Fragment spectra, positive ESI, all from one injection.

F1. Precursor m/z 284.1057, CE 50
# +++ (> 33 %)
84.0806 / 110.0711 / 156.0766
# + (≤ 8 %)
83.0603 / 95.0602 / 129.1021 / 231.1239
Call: Candidate ion formulas, none certain: C12H18N3O3S+ (score 0.82, explains 86%). Top candidate: [M+H]+ of C12H17N3O3S. If C12H18N3O3S+: assigned ions: 156.0766 C6H10N3O2+, 129.1021 C6H13N2O+, 110.0711 C5H8N3+, 95.0602 C5H7N2+, 84.0806 C5H10N+, 83.0603 C4H7N2+. The spectrum may be mixed. tR 17.1 min.

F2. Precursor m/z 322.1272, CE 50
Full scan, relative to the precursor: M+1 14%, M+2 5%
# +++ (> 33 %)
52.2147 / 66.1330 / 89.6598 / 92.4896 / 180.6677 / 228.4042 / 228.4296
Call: The ion is C12H21KN5O3+. Another ion of the same compound would help confirm this. Much of the strong signal is not assigned to this ion. tR 17.1 min.

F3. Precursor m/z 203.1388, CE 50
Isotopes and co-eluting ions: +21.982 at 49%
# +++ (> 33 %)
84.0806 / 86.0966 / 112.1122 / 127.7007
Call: The ion is C9H19N2O3+. Class: Carboxylic acids and derivatives. Confidence 0.99. tR 17.1 min.
Peaks: 84.0806 C5H10N+ | 86.0966 C5H12N+ | 112.1122 C7H14N+

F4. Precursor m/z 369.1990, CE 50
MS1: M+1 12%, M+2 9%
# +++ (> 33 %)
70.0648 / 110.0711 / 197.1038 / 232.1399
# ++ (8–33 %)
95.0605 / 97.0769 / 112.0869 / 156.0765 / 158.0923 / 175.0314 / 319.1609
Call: Ion C14H25N8O4+, likely [M+H]+ of C14H24N8O4; structure open. Class: Polypeptides. Confidence 0.98. tR 17.1 min.
Peaks: 70.0648 C4H8N+ | 95.0605 C5H7N2+ | 97.0769 C5H9N2+ | 110.0711 C5H8N3+ | 112.0869 C5H10N3+ | 156.0765 C6H10N3O2+ | 158.0923 C6H12N3O2+ | 197.1038 C8H13N4O2+ | 232.1399 C8H18N5O3+
Ranked candidates for C14H24N8O4 [M+H]+: NCC(=O)NC(CCCN=C(N)N)C(=O)NC(Cc1cnc[nH]1)C(=O)O, p=0.14 | NC(N)=NCCCC(N)C(=O)NCC(=O)NC(Cc1cnc[nH]1)C(=O)O, p=0.09 | none of these, p=0.77

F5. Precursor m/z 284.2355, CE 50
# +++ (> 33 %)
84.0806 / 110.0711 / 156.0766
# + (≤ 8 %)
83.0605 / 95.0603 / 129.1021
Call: By mass alone: 84.0806 C5H10N+. Possible markers: 84.0806 (lysine or pipecolate immonium). The spectrum may be mixed. tR 17.1 min.

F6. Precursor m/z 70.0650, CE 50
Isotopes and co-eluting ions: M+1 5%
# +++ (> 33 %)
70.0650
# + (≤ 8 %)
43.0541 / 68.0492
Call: The ion is C4H8N+. May be an in-source fragment. tR 17.1 min.

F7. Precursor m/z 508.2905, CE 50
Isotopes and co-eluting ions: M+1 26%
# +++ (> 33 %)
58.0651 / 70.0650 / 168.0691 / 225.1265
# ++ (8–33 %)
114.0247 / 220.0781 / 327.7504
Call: By mass alone: 70.0650 C4H8N+, 58.0651 C3H8N+. Possible markers: 70.0650 (proline immonium). tR 17.1 min.

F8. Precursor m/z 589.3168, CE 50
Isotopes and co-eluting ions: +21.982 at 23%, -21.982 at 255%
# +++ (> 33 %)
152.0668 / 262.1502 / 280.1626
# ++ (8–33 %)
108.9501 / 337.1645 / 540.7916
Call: [2M+Na]+ of C12H21N5O3; a weak lead is lysylhistidine, NCCCCC(N)C(=O)NC(Cc1cnc[nH]1)C(=O)O or something close to it. Another ion of the same compound would help confirm this. Confidence 0.67. tR 17.1 min.
Peaks: 152.0668 C3H10N3O4+

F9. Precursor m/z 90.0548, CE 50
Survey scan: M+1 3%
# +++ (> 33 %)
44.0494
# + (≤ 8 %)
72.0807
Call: [M+H]+ of C3H7NO2; best candidate, uncertain: Alanine, CC(N)C(=O)O. Class: Carboxylic acids and derivatives. Confidence 0.51. tR 17.1 min.
Peaks: 44.0494 C2H6N+
Ranked candidates for C3H7NO2 [M+H]+: Alanine, CC(N)C(=O)O, p=0.51 | Sarcosine, CNCC(=O)O, p=0.13 | none of these, p=0.36

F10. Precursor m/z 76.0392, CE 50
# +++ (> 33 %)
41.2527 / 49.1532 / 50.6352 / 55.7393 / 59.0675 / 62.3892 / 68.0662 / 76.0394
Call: Tentative composition C2H6NO2+. This scan alone may not settle the call. Much of the strong signal is not assigned to this ion. tR 17.1 min.

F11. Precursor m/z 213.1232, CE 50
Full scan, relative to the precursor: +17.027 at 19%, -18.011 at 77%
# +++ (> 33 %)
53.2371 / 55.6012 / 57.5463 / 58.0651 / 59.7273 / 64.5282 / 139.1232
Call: Tentative composition C10H17N2O3+. Much of the strong signal is not assigned to this ion. tR 17.1 min.

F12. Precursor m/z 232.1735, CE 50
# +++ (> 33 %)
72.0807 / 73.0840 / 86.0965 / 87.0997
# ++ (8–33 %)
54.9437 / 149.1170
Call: [M+H]+ of C11H22N2O3; a weak lead is ValylIsoleucine, CCC(C)C(NC(=O)C(N)C(C)C)C(=O)O or something close to it. Class: Carboxylic acids and derivatives. The selected precursor is its M+1 isotope peak. Confidence 0.51. tR 17.1 min.

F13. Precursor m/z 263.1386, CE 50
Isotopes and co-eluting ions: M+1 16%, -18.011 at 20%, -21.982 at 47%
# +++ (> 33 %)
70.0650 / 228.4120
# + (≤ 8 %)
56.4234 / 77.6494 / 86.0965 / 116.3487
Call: Ion C14H19N2O3+, likely [M+H]+ of C14H18N2O3; structure open. Confidence 0.90. tR 17.1 min.
Peaks: 70.0650 C4H8N+ | 86.0965 C5H12N+
Ranked candidates for C14H18N2O3 [M+H]+: Prolylyphenylalanine, O=C(O)C(Cc1ccccc1)NC(=O)C1CCCN1, p=0.30 | none of these, p=0.70

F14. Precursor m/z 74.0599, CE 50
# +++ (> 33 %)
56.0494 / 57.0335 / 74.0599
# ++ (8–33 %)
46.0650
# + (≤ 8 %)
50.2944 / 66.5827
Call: Ion C3H8NO+, likely [M+H]+ of C3H7NO; structure open. Confidence 0.89. tR 17.1 min.
Peaks: 46.0650 C2H8N+ | 56.0494 C3H6N+ | 57.0335 C3H5O+ | 74.0599 C3H8NO+ precursor
Ranked candidates for C3H7NO [M+H]+: Aminoacetone, CC(=O)CN, p=0.39 | Propanamide, CCC(N)=O, p=0.09 | 2-aminoprop-2-en-1-ol, C=C(N)CO, p=0.03 | none of these, p=0.49

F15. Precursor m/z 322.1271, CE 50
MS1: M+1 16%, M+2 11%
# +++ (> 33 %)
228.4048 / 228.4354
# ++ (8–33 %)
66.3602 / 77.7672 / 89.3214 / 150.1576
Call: The ion is C12H21KN5O3+. Another ion of the same compound would help confirm this. Much of the strong signal is not assigned to this ion. tR 17.1 min.

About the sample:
Species: Escherichia coli
MS platform: Thermo Orbitrap Exploris 240
Time: 4 h
Strain: clinical isolate
Material: culture supernatant
Treatment: untreated growth control
Dataset: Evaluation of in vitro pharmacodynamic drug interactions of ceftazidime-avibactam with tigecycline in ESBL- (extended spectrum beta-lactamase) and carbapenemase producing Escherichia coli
